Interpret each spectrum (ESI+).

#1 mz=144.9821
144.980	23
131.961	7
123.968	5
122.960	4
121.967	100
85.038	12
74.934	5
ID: Reads as inorganic or metal-containing ion. RT 9.6 min.

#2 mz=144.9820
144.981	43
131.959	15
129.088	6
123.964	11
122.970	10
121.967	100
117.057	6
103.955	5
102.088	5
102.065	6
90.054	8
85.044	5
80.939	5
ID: Reads as inorganic or metal-containing ion. RT 9.0 min.

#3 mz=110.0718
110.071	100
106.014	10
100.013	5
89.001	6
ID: Ion formula probably C5H8N3+. RT 9.1 min.

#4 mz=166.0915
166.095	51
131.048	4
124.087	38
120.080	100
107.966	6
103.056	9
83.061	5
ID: No confident formula. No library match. RT 9.7 min.

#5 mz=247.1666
247.167	12	C12H19N6+ (precursor)
231.142	4
230.156	6
205.109	7
202.075	6
192.987	6
191.079	4
182.104	4
181.974	5
174.087	5
165.113	7	C8H13N4+ (loss of C4H6N2)
148.086	18
137.035	5
125.085	14
124.087	100	C6H10N3+ (loss of C6H9N3)
104.011	4
80.953	5
ID: Ion formula probably C12H19N6+. A better scan would help confirm this. RT 9.8 min.

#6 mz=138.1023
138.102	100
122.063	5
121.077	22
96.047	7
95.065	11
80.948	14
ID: C7H12N3+; most likely C7H11N3 as [M+H]+. No structure assigned. RT 9.5 min.

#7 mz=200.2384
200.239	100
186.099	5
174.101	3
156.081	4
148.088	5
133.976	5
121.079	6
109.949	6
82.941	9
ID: Ion formula probably C13H30N+. RT 9.9 min.

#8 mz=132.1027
121.966	6
115.968	6
114.039	7
109.019	7
106.013	11
104.017	10
97.009	20
87.101	11
86.097	100	C5H12N+ (loss of CH2O2)
ID: Tentatively Leucine, CC(C)CC(N)C(=O)O or a related isomer (C6H13NO2, [M+H]+). Class: Carboxylic acids and derivatives. RT 9.4 min.
Ranked candidates for C6H13NO2 [M+H]+: Leucine, CC(C)CC(N)C(=O)O, p=0.51; Isoleucine, CCC(C)C(N)C(=O)O, p=0.07; not listed, p=0.42

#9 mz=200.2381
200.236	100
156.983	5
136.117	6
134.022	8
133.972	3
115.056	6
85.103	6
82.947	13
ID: Ion formula probably C13H30N+. RT 9.4 min.

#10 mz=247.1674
230.892	5
222.012	6
205.057	9
189.106	5
188.076	8
188.037	6
184.978	4
181.977	4
153.963	6
149.100	7
148.088	18	C8H10N3+ (loss of C4H9N3)
147.048	7
125.085	6
124.087	100	C6H10N3+ (loss of C6H9N3)
124.066	10
90.971	7
82.935	5
80.947	5
ID: Ion formula probably C12H19N6+. A better scan would help confirm this. RT 9.4 min.

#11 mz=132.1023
132.102	94	C6H14NO2+ (precursor)
108.519	5
87.103	17
86.242	12
86.167	8
86.097	100	C5H12N+ (loss of CH2O2)
ID: C6H14NO2+; most likely C6H13NO2 as [M+H]+. No structure assigned. Class: Carboxylic acids and derivatives. RT 9.1 min.
Ranked candidates for C6H13NO2 [M+H]+: Leucine, CC(C)CC(N)C(=O)O, p=0.28; Isoleucine, CCC(C)C(N)C(=O)O, p=0.08; not listed, p=0.64

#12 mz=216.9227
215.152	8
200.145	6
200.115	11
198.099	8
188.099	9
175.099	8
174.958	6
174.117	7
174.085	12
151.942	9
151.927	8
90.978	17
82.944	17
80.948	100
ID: Likely salt cluster ion: C2O2ClF3Na3+. RT 9.8 min.

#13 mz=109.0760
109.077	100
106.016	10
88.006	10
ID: Ion formula probably C6H9N2+. A better scan would help confirm this. RT 9.1 min.

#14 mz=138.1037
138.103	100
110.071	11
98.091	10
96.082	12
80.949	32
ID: Ion formula probably C7H12N3+. A better scan would help confirm this. RT 8.9 min.

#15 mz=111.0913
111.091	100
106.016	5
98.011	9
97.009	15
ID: Ion formula probably C6H11N2+. A better scan would help confirm this. RT 9.7 min.

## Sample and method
Sample origin: Escherichia coli
Acquired on: maXis 4G
Preparation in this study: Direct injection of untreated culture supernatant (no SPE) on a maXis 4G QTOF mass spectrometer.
Method: direct injection, maXis 4G
Setting: American Gut bloom isolates
Extract: untreated, no SPE
Material: culture supernatant
Study: AMG Bloom Attack untreated supernatant
MassIVE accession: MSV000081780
